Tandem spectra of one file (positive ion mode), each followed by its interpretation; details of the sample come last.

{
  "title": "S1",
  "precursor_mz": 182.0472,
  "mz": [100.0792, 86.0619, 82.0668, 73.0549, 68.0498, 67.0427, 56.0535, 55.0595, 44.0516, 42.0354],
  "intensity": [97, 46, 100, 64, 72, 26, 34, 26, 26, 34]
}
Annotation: Ion formula probably C5H12NO4S+. Some main peaks are unassigned, so the spectrum may be mixed. RT = 189 s

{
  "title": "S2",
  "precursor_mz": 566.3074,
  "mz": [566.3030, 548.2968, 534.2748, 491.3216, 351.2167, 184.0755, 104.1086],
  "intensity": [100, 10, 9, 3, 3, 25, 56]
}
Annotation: Small ions: 104.1086 C5H14NO+. Often a marker: 104.1086 (choline); isomers are possible. Ranked ion formulas (unconfirmed): C28H44N3O9+ (71% of fragment height). RT = 189 s

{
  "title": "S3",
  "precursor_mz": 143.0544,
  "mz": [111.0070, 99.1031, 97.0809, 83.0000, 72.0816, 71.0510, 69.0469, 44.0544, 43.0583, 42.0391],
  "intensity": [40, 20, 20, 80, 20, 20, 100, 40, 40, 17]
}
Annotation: Small ions: 72.0816 C4H10N+, 71.0510 C4H7O+. RT = 188 s

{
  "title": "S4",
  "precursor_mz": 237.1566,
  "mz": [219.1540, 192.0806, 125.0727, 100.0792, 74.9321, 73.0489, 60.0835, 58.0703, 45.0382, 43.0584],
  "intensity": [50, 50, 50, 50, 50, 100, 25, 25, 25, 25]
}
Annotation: Unknown. RT = 183 s

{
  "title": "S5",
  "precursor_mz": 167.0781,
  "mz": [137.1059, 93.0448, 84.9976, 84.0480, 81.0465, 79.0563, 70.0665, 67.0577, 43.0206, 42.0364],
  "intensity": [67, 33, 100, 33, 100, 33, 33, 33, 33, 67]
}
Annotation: Composition C6H12N2NaO2+; not identified further. Another ion of the same compound would help confirm this. Some main peaks are unassigned, so the spectrum may be mixed. RT = 193 s

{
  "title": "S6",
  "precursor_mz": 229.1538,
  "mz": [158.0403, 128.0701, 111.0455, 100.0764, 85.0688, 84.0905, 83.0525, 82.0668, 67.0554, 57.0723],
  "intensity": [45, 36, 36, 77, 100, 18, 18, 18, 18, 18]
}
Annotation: Small ions: 67.0554 C5H7+. RT = 192 s

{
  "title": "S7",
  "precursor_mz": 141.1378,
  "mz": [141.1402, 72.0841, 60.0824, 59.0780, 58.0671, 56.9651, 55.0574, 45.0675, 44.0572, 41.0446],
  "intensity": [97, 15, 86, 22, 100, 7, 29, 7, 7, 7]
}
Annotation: Small ions: 60.0824 C3H10N+. Ranked ion formulas (unconfirmed): C8H17N2+ (27% of fragment height). RT = 185 s

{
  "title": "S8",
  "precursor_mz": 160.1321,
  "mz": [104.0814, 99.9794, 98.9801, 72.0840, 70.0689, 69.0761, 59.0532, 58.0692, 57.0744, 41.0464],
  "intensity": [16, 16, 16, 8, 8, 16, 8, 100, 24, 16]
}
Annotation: Ion formula probably C8H18NO2+. Some main peaks are unassigned, so the spectrum may be mixed. RT = 191 s

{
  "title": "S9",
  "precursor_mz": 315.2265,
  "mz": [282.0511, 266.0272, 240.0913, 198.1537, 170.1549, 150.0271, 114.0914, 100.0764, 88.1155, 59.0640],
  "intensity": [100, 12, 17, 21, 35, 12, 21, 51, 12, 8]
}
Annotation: Ion formula probably C16H31N2O4+. This spectrum alone may not be enough to confirm it. Some main peaks are unassigned, so the spectrum may be mixed. RT = 193 s

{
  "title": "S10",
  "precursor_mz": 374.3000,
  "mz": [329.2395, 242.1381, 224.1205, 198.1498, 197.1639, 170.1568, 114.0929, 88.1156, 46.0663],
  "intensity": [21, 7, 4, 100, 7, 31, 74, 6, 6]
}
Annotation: Ion formula probably C19H40N3O4+. Estimated probability 0.55. RT = 186 s.
Peak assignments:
  m/z 46.0663 C2H8N+
  m/z 114.0929 C6H12NO+
  m/z 170.1568 C10H20NO+
  m/z 198.1498 C11H20NO2+ (C8H20N2O2 lost)

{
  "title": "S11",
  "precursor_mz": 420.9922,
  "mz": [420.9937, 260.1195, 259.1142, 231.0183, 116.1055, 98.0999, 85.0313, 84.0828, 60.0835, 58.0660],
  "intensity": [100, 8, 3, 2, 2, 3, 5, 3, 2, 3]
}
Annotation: Small ions: 84.0828 C5H10N+, 58.0660 C3H8N+. Often a marker: 84.0828 (lysine or pipecolate immonium); isomers are possible. RT = 184 s

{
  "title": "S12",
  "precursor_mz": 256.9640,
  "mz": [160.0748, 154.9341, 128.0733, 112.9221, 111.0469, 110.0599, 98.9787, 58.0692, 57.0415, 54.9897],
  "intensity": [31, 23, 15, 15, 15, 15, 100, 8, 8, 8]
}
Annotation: No confident match or formula. RT = 189 s

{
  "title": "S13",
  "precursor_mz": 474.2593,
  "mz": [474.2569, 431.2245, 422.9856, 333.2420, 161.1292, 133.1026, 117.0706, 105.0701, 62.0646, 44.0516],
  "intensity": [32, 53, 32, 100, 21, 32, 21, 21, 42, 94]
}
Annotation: Ion formula probably C23H41NO7P+. This scan alone may not settle the call. RT = 184 s

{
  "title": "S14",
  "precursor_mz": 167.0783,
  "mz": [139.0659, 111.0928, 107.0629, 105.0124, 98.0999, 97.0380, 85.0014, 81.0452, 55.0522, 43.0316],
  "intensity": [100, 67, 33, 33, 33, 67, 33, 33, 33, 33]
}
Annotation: Composition C6H12N2NaO2+; not identified further. Another ion of the same compound would help confirm this. Some main peaks are unassigned, so the spectrum may be mixed. RT = 191 s

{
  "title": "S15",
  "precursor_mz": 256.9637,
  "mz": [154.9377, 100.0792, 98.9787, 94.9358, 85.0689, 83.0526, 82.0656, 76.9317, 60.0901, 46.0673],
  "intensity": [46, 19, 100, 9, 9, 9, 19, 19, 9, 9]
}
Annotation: No confident match or formula. RT = 186 s

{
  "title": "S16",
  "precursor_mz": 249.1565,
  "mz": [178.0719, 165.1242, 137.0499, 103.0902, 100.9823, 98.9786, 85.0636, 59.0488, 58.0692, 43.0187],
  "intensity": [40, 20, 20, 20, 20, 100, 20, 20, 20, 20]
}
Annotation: Small ions: 59.0488 C3H7O+, 43.0187 C2H3O+. RT = 186 s

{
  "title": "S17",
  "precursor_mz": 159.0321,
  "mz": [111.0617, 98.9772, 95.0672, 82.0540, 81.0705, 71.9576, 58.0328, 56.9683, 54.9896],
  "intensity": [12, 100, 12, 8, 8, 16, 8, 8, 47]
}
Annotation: Reads as inorganic or metal-containing ion. Estimated probability 0.80. RT = 186 s

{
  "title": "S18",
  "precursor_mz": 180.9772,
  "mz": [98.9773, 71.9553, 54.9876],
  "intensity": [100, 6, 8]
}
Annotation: Reads as inorganic or metal-containing ion. Estimated probability 0.80. RT = 185 s

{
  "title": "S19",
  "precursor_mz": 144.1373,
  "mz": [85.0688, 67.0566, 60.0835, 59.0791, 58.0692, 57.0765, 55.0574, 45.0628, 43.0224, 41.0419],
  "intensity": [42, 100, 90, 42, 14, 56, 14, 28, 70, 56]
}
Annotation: Ion formula probably C8H18NO+. Some main peaks are unassigned, so the spectrum may be mixed. RT = 193 s

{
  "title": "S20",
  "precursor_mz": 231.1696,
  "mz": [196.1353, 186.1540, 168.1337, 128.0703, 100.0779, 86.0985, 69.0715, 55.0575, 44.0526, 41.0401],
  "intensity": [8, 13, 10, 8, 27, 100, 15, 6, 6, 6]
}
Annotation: C11H23N2O3+; most likely C11H22N2O3 as [M+H]+. No structure assigned. Class: Carboxylic acids and derivatives. Estimated probability 0.78. RT = 183 s.
Candidates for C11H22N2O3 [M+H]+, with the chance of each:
  2-(5-aminopentanoylamino)-4-methylpentanoic acid, CC(C)CC(NC(=O)CCCCN)C(=O)O (19%)
  not listed (81%)
Peak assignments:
  m/z 41.0401 C3H5+ (C8H18N2O3 lost)
  m/z 69.0715 C5H9+ (C6H14N2O3 lost)
  m/z 86.0985 C5H12N+ (C6H11NO3 lost)
  m/z 100.0779 C5H10NO+ (C6H13NO2 lost)
  m/z 128.0703 C6H10NO2+ (C5H13NO lost)
  m/z 196.1353 C11H18NO2+ (H2O + NH3 lost)

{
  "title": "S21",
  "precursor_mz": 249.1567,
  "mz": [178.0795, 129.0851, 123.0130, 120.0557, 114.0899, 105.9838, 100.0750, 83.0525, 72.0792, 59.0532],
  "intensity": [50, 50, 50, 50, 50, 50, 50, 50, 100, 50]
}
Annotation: Composition C12H22N2NaO2+; not identified further. Another ion of the same compound would help confirm this. Some main peaks are unassigned, so the spectrum may be mixed. RT = 188 s

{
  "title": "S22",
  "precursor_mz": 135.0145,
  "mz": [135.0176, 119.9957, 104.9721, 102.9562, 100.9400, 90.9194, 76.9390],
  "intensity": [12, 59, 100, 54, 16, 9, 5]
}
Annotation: Reads as inorganic or metal-containing ion. Estimated probability 0.80. RT = 190 s

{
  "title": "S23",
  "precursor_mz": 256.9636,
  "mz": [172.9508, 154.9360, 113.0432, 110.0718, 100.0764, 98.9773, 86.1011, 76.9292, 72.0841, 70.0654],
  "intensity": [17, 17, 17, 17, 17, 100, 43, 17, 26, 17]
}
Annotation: Not annotated. RT = 185 s

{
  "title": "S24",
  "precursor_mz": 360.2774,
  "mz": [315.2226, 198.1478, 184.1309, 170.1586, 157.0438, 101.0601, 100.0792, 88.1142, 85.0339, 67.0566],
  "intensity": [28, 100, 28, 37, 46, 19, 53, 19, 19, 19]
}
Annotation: Neutral losses: C2H7N to 315.2226. Small ions: 88.1142 C5H14N+. RT = 192 s

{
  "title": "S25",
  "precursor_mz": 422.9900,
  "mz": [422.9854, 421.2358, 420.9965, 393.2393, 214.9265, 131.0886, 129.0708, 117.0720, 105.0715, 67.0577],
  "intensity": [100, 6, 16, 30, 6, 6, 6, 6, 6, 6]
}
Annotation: Small ions: 105.0715 C8H9+. RT = 192 s

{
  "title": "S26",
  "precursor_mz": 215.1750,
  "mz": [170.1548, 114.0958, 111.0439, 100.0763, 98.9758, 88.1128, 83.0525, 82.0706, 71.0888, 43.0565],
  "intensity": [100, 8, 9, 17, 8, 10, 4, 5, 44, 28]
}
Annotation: Ion formula probably C11H23N2O2+. This spectrum alone may not be enough to confirm it. Estimated probability 0.55. RT = 187 s.
Candidates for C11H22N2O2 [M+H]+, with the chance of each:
  N'-pentylhexanediamide, CCCCCNC(=O)CCCCC(N)=O (33%)
  not listed (67%)
Peak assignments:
  m/z 88.1128 C5H14N+ (C6H9NO2 lost)
  m/z 100.0763 C5H10NO+ (C6H13NO lost)
  m/z 111.0439 C6H7O2+ (C5H16N2 lost)
  m/z 170.1548 C10H20NO+ (CH3NO lost)

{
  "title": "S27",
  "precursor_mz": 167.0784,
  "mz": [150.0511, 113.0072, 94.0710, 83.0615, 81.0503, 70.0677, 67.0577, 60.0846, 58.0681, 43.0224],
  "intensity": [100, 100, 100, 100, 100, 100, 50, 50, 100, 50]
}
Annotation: Composition C6H12N2NaO2+; not identified further. Another ion of the same compound would help confirm this. Some main peaks are unassigned, so the spectrum may be mixed. RT = 188 s

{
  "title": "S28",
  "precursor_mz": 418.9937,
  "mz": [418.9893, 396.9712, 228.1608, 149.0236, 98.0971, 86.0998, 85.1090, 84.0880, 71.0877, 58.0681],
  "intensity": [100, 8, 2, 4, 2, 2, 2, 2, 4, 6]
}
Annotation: Small ions: 98.0971 C6H12N+. RT = 184 s

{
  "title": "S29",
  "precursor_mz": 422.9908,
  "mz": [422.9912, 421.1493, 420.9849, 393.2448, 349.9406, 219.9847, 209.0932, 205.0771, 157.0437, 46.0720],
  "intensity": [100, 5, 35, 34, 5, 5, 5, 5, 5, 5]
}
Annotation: No confident match or formula. RT = 189 s

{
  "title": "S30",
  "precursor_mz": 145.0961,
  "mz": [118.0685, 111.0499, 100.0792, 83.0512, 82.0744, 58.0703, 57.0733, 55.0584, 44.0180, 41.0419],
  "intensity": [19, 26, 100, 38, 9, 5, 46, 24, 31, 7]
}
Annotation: Composition C6H13N2O2+; not identified further. Some main peaks are unassigned, so the spectrum may be mixed. RT = 189 s

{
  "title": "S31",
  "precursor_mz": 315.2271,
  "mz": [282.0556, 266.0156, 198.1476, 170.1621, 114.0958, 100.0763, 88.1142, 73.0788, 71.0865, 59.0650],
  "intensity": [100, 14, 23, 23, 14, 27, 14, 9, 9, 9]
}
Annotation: Small ions: 88.1142 C5H14N+, 71.0865 C5H11+. RT = 187 s

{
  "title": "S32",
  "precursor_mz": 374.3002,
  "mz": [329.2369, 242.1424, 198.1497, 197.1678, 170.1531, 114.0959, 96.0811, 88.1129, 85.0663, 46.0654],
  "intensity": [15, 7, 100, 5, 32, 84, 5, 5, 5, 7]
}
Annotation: Small ions: 88.1129 C5H14N+, 46.0654 C2H8N+. RT = 184 s

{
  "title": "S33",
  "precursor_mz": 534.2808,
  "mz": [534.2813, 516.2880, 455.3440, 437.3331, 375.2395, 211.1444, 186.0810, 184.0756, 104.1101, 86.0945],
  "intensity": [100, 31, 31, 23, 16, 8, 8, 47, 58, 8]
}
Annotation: No annotation. RT = 191 s

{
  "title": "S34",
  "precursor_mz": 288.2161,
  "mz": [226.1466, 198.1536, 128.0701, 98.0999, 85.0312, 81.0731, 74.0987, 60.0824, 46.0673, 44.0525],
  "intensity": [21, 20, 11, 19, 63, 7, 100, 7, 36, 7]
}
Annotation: Ion formula probably C15H30NO4+. Some main peaks are unassigned, so the spectrum may be mixed. RT = 188 s

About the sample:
Source: Haliotis discus hannai
Mass spectrometer: ABI Sciex 5600 TripleTOF
Sample: acclimation: 30 °C for 62 days; material: hepatopancreas; method: positive ion mode, HILIC; treatment: 31 °C acute heat for 3 hours; chromatography: HILIC; Acquity UPLC BEH Amide (100 x 2.1mm, 1.7µm); heat exposure: group H exposure to 31°C for 3hours
Data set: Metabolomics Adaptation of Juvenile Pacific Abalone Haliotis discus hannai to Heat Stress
